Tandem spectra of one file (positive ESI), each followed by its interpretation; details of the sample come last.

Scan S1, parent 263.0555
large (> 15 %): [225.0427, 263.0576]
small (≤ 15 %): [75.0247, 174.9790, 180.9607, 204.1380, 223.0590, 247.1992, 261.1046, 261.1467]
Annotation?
Likely siloxane background ion. This scan alone may not settle the call. tR 4.7 min.

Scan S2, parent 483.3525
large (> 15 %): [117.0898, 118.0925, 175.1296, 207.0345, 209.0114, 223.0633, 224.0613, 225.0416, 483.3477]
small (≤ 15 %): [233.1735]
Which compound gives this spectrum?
Likely siloxane background ion. tR 4.7 min.

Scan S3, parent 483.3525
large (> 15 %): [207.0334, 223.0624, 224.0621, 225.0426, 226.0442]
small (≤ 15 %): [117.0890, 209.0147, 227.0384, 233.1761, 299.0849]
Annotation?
Likely siloxane background ion. tR 4.8 min.

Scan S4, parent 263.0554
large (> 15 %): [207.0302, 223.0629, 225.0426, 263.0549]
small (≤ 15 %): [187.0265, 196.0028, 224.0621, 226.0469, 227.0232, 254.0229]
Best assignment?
Likely siloxane background ion. tR 4.8 min.

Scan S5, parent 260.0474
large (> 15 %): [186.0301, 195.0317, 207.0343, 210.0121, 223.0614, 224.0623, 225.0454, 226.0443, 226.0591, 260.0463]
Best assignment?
Best ion formula, uncertain: C12H10N3O2S+. This scan alone may not settle the call. tR 4.8 min.

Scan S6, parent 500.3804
large (> 15 %): [117.0908 [C6H13O2+], 175.1331 [C9H19O3+], 233.1774, 263.0560, 291.2121, 309.2343, 483.3502 [C24H51O9+ (loss of NH3)], 484.3558, 500.3784 [C24H54NO9+ (precursor)]]
small (≤ 15 %): [375.4202]
Best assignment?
Best ion formula, uncertain: C24H54NO9+. tR 4.8 min.

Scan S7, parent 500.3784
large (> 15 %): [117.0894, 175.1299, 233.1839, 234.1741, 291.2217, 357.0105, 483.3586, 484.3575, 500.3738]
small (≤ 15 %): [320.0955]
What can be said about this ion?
Composition C24H54NO9+; not identified further. This scan alone may not settle the call. tR 4.8 min.

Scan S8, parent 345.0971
large (> 15 %): [284.0652, 312.0652, 313.0692 [C17H13O6+ (loss of CH4O)], 314.0766, 330.0703, 343.1183, 345.0966 [C18H17O7+ (precursor)]]
small (≤ 15 %): [285.0730 [C16H13O5+ (loss of C2H4O2)], 314.0453, 315.0540]
Annotation?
Composition C18H17O7+; not identified further. This scan alone may not settle the call. tR 4.8 min.
Candidates for C18H17O7 [M]+, with the chance of each: Hirsutidin, COc1cc(O)c2cc(O)c(-c3cc(OC)c(O)c(OC)c3)[o+]c2c1: 20% | none of these: 80%

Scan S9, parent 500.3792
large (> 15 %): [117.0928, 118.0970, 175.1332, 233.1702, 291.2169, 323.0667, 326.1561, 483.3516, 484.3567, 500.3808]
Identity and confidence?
[M+NH4]+ of C24H50O9; best candidate, uncertain: PPG (8), CC(O)COC(C)COC(C)COC(C)COC(C)COC(C)COC(C)COC(C)CO. Much of the strong signal is not assigned to this ion. tR 4.8 min.

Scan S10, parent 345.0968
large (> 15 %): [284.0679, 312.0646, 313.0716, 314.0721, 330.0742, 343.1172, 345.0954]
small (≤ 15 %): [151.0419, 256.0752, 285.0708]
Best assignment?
Composition C18H17O7+; not identified further. This scan alone may not settle the call. tR 4.9 min.

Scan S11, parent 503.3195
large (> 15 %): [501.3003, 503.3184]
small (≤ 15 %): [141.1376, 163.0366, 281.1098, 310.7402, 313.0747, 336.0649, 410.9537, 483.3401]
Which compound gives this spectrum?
By mass alone: 141.1376 C8H17N2+. tR 4.9 min.

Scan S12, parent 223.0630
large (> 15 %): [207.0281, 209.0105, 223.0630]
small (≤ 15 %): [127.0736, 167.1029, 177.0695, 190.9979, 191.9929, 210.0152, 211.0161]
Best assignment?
Likely siloxane background ion. This scan alone may not settle the call. tR 4.9 min.

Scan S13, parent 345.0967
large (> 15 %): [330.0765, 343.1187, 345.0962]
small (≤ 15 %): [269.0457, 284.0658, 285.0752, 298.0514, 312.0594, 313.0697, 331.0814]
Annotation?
Composition C18H17O7+; not identified further. tR 4.9 min.

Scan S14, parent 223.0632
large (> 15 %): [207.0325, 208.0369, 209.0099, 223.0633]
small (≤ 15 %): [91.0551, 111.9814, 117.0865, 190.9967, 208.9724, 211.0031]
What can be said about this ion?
Likely siloxane background ion. tR 4.9 min.

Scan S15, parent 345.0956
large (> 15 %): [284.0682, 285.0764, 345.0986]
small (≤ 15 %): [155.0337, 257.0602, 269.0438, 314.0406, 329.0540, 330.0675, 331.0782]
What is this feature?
Likely formula C18H16O7 ([M+H]+, ion C18H17O7+). tR 5.0 min.

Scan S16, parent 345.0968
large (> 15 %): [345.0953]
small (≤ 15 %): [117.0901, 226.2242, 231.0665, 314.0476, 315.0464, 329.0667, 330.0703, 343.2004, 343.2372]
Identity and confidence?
Best ion formula, uncertain: C18H17O7+. tR 5.1 min.

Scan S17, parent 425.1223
large (> 15 %): [395.0734 [C19H16NaO8+ (loss of C2H6)], 425.1193 [C21H22NaO8+ (precursor)]]
small (≤ 15 %): [119.0798, 231.1732, 239.0562 [C11H11O6+], 275.0275, 326.1454, 335.0087, 396.0863, 407.2974]
Which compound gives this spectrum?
Likely formula C21H22O8 ([M+Na]+, ion C21H22NaO8+). This scan alone may not settle the call. tR 5.2 min.

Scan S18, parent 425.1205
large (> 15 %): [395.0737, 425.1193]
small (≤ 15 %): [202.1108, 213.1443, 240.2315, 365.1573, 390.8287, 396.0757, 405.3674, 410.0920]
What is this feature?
Likely formula C21H22O8 ([M+Na]+, ion C21H22NaO8+). tR 5.2 min.

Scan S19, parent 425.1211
large (> 15 %): [395.0741 [C19H16NaO8+ (loss of C2H6)], 425.1203 [C21H22NaO8+ (precursor)]]
small (≤ 15 %): [115.0726, 194.0175, 217.1837, 329.0946, 383.9694, 396.0916, 410.0991, 412.0689]
What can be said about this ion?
Likely formula C21H22O8 ([M+Na]+, ion C21H22NaO8+). tR 5.2 min.
Candidates for C21H22O8 [M+Na]+, with the chance of each: Nobiletin, COc1ccc(-c2cc(=O)c3c(OC)c(OC)c(OC)c(OC)c3o2)cc1OC: 13% | Hexamethylquercetagetin, COc1ccc(-c2oc3cc(OC)c(OC)c(OC)c3c(=O)c2OC)cc1OC: 4% | COc1ccc(OC)c(-c2cc(=O)c3c(OC)c(OC)c(OC)c(OC)c3o2)c1: 4% | none of these: 79%

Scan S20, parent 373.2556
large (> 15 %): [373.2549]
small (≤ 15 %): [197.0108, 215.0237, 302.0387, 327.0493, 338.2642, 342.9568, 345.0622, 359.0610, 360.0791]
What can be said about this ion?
Best ion formula, uncertain: C18H38NaO6+. This ion alone may not settle the call. tR 5.2 min.

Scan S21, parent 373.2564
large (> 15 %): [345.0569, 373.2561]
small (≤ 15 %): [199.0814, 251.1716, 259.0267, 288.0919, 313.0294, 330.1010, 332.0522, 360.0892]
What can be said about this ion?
Best ion formula, uncertain: C18H38NaO6+. This ion alone may not settle the call. tR 5.2 min.

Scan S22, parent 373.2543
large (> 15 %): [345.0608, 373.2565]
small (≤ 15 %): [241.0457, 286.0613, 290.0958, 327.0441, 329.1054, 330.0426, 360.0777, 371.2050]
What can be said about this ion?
Best ion formula, uncertain: C18H38NaO6+. This ion alone may not settle the call. tR 5.2 min.

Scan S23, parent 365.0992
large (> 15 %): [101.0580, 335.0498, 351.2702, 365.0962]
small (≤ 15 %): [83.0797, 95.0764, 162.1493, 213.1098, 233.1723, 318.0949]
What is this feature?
Best ion formula, uncertain: C19H18NaO6+. This scan alone may not settle the call. tR 5.2 min.

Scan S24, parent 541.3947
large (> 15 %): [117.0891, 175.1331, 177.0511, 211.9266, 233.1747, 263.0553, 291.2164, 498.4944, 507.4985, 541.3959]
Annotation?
Composition C27H57O10+; not identified further. Much of the strong signal is not assigned to this ion. tR 5.3 min.

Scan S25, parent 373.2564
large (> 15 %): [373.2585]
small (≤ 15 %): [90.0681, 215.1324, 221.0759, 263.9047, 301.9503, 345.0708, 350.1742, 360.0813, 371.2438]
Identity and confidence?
Best ion formula, uncertain: C18H38NaO6+. This ion alone may not settle the call. tR 5.3 min.

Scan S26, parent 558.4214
large (> 15 %): [115.0775, 117.0906 [C6H13O2+], 175.1346, 233.1738 [C12H25O4+], 234.1818, 250.0867, 309.2253 [C15H33O6+], 367.2733, 541.3910 [C27H57O10+ (loss of NH3)], 558.4149 [C27H60NO10+ (precursor)]]
Best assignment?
Best ion formula, uncertain: C27H60NO10+. This ion alone may not settle the call. tR 5.3 min.

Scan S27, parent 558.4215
large (> 15 %): [117.0904 [C6H13O2+], 175.1324 [C9H19O3+], 224.0521, 233.1750 [C12H25O4+], 291.2176 [C15H31O5+], 349.2583, 541.3933 [C27H57O10+ (loss of NH3)], 542.3904 [C26H56NO10+ (loss of CH4)], 558.4246 [C27H60NO10+ (precursor)]]
small (≤ 15 %): [176.1425 [C12H18N+]]
Best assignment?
Best ion formula, uncertain: C27H60NO10+. This ion alone may not settle the call. tR 5.3 min.

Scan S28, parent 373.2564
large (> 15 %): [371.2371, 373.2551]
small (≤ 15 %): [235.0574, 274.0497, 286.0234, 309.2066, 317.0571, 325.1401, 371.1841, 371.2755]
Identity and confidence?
Best ion formula, uncertain: C18H38NaO6+. This ion alone may not settle the call. tR 5.3 min.

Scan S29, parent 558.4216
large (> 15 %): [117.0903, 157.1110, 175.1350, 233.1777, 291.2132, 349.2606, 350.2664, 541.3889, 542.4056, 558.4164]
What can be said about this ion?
Composition C27H60NO10+; not identified further. This ion alone may not settle the call. tR 5.4 min.

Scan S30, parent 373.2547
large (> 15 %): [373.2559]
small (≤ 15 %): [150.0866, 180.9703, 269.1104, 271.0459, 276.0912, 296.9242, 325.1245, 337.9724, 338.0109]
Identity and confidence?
Best ion formula, uncertain: C18H38NaO6+. This ion alone may not settle the call. tR 5.4 min.

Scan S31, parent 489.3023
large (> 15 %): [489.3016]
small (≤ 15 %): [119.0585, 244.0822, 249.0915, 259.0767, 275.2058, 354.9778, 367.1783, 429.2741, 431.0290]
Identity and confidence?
Best ion formula, uncertain: C23H46NaO9+. This ion alone may not settle the call. tR 5.5 min.

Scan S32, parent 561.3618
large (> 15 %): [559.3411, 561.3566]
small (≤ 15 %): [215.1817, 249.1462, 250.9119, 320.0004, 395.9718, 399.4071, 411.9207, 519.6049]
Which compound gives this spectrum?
Best ion formula, uncertain: C27H54NaO10+. This ion alone may not settle the call. tR 5.5 min.

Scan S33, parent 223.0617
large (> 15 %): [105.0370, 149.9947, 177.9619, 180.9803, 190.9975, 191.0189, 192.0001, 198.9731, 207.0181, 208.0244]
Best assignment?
Likely metal adduct ion. This scan alone may not settle the call. tR 5.5 min.

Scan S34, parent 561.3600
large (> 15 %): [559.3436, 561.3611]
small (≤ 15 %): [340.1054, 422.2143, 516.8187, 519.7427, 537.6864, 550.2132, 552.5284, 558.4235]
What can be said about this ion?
Best ion formula, uncertain: C27H54NaO10+. This ion alone may not settle the call. tR 5.5 min.

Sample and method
Source: Citrus sinensis
MS platform: maXis 4G
Run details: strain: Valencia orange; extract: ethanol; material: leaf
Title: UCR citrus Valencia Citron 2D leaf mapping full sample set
